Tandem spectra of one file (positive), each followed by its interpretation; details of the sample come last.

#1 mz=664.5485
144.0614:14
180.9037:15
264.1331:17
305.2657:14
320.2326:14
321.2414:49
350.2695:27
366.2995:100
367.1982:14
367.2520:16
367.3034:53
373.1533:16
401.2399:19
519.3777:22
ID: Best ion formula, uncertain: C40H74NO6+. This scan alone may not settle the call. Observed at 7.8 min.

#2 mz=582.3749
152.0420:15
184.0751:16 C12H10NO+
193.9778:16
205.2040:16
251.2364:16 C17H31O+
264.2695:19 C18H34N+
286.3115:20 C18H40NO+
288.1947:18 C18H26NO2+
325.2780:22
397.3654:100 C25H49O3+ (C3H8NO6P lost)
398.3701:21
410.3622:22 C25H48NO3+ (C3H9O6P lost)
419.2672:16 C25H40O3P+ (C3H17NO6 lost)
469.3026:17
ID: A weak lead: PS O-22:0, C28H56NO9P, [M+H]+. Estimated probability 0.57. Observed at 9.2 min.

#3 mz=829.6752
128.1483:8
184.0736:100 C5H15NO4P+
185.0807:11 C9H13O4+
219.0878:8 C8H16N2O3P+
227.0917:7
306.9767:8
408.3424:9
417.3407:8
433.3237:8
453.4337:10
482.5331:7
575.5897:7 C38H75N2O+
629.8809:8
829.6745:16 precursor
ID: Best ion formula, uncertain: C47H94N2O7P+. This scan alone may not settle the call. Estimated probability 0.71. Observed at 9.7 min.

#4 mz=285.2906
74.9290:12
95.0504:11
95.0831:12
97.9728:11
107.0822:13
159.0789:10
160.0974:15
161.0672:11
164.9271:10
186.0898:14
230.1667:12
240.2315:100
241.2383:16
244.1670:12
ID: Ion C17H37N2O+, likely [M+H]+ of C17H36N2O; structure open. Some main peaks are unassigned, so the spectrum may be mixed. Observed at 5.6 min.

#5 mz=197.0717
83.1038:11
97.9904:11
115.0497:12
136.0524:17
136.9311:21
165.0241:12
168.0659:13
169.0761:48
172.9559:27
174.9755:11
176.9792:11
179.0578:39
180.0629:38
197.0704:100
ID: Best ion formula, uncertain: C12H9N2O+. Observed at 4.5 min.

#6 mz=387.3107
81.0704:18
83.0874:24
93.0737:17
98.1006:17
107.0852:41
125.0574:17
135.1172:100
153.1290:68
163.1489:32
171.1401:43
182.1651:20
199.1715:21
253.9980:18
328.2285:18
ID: Small ions: 163.1489 C12H19+, 135.1172 C10H15+, 107.0852 C8H11+, 81.0704 C6H9+. Observed at 7.7 min.

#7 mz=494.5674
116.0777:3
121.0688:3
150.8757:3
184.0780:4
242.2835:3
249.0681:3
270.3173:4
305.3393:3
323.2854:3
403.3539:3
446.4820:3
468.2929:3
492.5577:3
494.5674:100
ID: Best ion formula, uncertain: C34H72N+. Observed at 8.9 min.

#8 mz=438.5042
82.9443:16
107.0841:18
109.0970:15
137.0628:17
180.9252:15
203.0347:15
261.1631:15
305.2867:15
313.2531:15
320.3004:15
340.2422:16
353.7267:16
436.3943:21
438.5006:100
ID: Best ion formula, uncertain: C30H64N+. This scan alone may not settle the call. Some main peaks are unassigned, so the spectrum may be mixed. Observed at 9.9 min.

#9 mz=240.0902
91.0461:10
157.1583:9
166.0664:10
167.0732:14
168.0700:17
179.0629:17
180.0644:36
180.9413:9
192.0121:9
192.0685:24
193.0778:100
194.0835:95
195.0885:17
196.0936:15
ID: Neutral losses: CH2O2 to 194.0835. Observed at 5.9 min.

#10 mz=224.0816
80.9309:10
91.0556:10
124.0879:14
125.0375:12
152.0547:11
179.0606:100 C12H7N2+ (CH3NO lost)
180.0681:19 C12H8N2+•
181.0764:23 C12H9N2+ (HNCO lost)
188.9805:14
192.8889:10
195.0844:12
197.0813:11
207.0653:10
208.0674:10
ID: Likely phenazine-1-carboxamide, NC(=O)c1cccc2nc3ccccc3nc12 (C13H9N3O, [M+H]+). Likely class: Diazanaphthalenes. This scan alone may not settle the call. Estimated probability 0.88. Observed at 4.3 min.
Chance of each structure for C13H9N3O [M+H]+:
- phenazine-1-carboxamide, NC(=O)c1cccc2nc3ccccc3nc12 (0.88)
- none of these (0.12)

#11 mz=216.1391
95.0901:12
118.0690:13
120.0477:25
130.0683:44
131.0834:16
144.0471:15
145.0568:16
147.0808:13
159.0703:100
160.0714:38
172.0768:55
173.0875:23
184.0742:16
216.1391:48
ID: Ion C14H18NO+, likely [M+H]+ of C14H17NO; structure open. Some main peaks are unassigned, so the spectrum may be mixed. Observed at 4.5 min.

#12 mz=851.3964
262.1117:9
310.2314:10
323.1849:8
399.0732:11 C20H15O9+
437.1943:100
437.2894:10
438.1957:28
439.2048:16
464.8402:9
486.3398:10
490.8037:9
617.0171:8
630.2108:9
802.6512:10
ID: Best ion formula, uncertain: C48H60NaO12+. This scan alone may not settle the call. Estimated probability 0.77. Observed at 6.2 min.

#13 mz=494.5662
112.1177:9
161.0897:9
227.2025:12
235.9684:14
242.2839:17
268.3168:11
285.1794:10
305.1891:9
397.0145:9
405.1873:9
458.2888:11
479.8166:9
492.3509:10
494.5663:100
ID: Best ion formula, uncertain: C34H72N+. Observed at 8.4 min.

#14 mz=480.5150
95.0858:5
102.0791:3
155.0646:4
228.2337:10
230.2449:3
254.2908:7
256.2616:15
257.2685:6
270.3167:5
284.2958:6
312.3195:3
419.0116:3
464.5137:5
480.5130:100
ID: Best ion formula, uncertain: C32H66NO+. This scan alone may not settle the call. Observed at 9.9 min.

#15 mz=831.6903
86.0910:7
95.0863:9 C7H11+
110.1021:7
184.0745:100 C12H10NO+
185.0754:16
251.1266:7 C14H19O4+
303.2582:9
307.0012:9
358.2533:8 C26H32N+
390.3417:8
411.4736:8
473.1523:9
575.4984:12
831.6837:8 precursor
ID: Best ion formula, uncertain: C47H96N2O7P+. This scan alone may not settle the call. Estimated probability 0.66. Observed at 9.7 min.

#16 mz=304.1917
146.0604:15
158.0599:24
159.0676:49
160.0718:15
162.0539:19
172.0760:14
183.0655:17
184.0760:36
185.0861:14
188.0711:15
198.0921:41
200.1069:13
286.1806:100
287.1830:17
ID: Neutral losses: H2O to 286.1806. Candidate ion formulas, none certain: C18H26NO3+, score 0.91. Top candidate: [M+H]+ of C18H25NO3. If C18H26NO3+: main product ions: 286.1806 C18H24NO2+, 200.1069 C13H14NO+, 188.0711 C11H10NO2+, 172.0760 C11H10NO+, 162.0539 C9H8NO2+, 158.0599 C10H8NO+, 146.0604 C9H8NO+. Observed at 5.5 min.

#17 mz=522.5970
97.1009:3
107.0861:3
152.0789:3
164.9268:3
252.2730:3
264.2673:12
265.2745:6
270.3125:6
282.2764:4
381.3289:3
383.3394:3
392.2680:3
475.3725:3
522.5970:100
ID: Best ion formula, uncertain: C36H76N+. Observed at 9.2 min.

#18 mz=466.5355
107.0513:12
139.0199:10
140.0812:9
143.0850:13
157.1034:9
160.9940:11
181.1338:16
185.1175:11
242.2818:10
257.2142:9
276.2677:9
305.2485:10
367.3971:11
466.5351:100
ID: Best ion formula, uncertain: C32H68N+. Observed at 9.0 min.

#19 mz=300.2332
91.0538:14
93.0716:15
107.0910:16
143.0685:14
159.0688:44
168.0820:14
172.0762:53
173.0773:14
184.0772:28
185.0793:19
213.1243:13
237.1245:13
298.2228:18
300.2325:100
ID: Small ions: 91.0538 C7H7+. Commonly read as 91.0538 (benzyl or tropylium), though other structures fit. Observed at 7.0 min.

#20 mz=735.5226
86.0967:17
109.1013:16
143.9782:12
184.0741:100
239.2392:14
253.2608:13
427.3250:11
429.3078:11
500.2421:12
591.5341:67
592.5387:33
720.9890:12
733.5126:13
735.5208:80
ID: Small ions: 109.1013 C8H13+, 86.0967 C5H12N+. Observed at 8.8 min.

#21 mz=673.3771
153.1235:3 C8H18NaO+
211.1299:7 C10H20NaO3+
315.1049:26
316.1109:4
333.1172:3
357.1880:4
381.2620:43
382.2670:10
383.2663:3
503.2452:18
504.2514:5
527.3170:20 C26H48NaO9+ (C6H10O4 lost)
528.3202:8
673.3782:100 precursor
ID: Tentatively Rha-Rha-C10-C10, CCCCCCCC(CC(=O)O)OC(=O)CC(CCCCCCC)OC1OC(C)C(O)C(O)C1OC1OC(C)C(O)C(O)C1O or a related isomer (C32H58O13, [M+Na]+). Likely class: Fatty Acyls. Estimated probability 0.65. Observed at 7.0 min.
Chance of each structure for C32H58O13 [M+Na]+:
- Rha-Rha-C10-C10, CCCCCCCC(CC(=O)O)OC(=O)CC(CCCCCCC)OC1OC(C)C(O)C(O)C1OC1OC(C)C(O)C(O)C1O (0.65)
- CCCCCCCC(CC(=O)O)OC(=O)CC(CCCCCCC)OC1OC(C)C(O)C(OC2OC(C)C(O)C(O)C2O)C1O (0.06)
- CCCCCCCC(CC(=O)O)OC(=O)CC(CCCCCCC)OC1(OC2OC(C)C(O)C(O)C2O)COC(C)C(O)C1O (0.05)
- CCCCCC(C)C(CC(=O)O)OC(=O)CC(OC1OC(C)C(O)C(O)C1OC1OC(C)C(O)C(O)C1O)C(C)CCCCC (0.04)
- none of these (0.20)

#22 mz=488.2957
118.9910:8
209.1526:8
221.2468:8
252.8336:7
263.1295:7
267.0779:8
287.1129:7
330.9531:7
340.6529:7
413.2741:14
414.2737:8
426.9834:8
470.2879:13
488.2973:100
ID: Best ion formula, uncertain: C26H43NNaO6+. This scan alone may not settle the call. Observed at 5.0 min.

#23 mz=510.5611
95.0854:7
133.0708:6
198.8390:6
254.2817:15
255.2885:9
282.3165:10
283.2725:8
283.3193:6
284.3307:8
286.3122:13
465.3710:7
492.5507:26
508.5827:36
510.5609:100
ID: Best ion formula, uncertain: C34H72NO+. This scan alone may not settle the call. Observed at 10.0 min.

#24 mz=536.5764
82.0650:8 C5H8N+
93.0696:8 C7H9+
151.1441:7
153.1472:8
252.2704:23
264.2693:100 C18H34N+
265.2706:9
265.3202:9
282.2801:21 C18H36NO+
284.2941:23 C18H38NO+
424.8052:8
489.3866:9
520.5089:8
536.5793:72 precursor
ID: Best ion formula, uncertain: C36H74NO+. Estimated probability 0.56. Observed at 9.6 min.

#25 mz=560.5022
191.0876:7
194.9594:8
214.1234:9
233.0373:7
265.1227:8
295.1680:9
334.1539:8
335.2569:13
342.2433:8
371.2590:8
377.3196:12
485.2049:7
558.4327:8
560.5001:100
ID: Ion formula C34H67NNaO3+; adduct and structure open. Another ion of the same compound would help confirm this. Observed at 9.1 min.

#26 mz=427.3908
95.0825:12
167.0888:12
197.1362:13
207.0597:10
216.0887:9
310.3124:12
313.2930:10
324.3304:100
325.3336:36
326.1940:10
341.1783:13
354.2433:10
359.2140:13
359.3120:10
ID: Best ion formula, uncertain: C25H51N2O3+. Some main peaks are unassigned, so the spectrum may be mixed. Observed at 7.4 min.

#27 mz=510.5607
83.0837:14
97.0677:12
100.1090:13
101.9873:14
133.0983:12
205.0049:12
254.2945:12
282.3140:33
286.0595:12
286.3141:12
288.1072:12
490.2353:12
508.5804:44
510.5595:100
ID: Best ion formula, uncertain: C34H72NO+. Observed at 9.5 min.

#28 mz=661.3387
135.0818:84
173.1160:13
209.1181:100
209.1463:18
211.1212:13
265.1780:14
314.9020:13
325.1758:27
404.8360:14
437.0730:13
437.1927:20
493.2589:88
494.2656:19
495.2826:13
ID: Best ion formula, uncertain: C39H49O9+. This scan alone may not settle the call. Observed at 6.2 min.

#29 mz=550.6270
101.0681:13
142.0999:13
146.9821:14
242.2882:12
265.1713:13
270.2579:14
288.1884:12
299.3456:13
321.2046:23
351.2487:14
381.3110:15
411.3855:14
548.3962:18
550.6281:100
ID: Best ion formula, uncertain: C38H80N+. This scan alone may not settle the call. Some main peaks are unassigned, so the spectrum may be mixed. Observed at 9.7 min.

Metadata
Source: Pseudomonas aeruginosa
MS platform: maXis
Study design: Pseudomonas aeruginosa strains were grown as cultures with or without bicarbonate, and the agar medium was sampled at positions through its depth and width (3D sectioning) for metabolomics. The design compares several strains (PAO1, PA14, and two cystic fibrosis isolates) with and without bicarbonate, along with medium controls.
Strain: PAO1
Treatment: no bicarbonate (control)
Data set: Bicarbonate and Pseudomonas 3D
Keywords: 3D Microbial culture
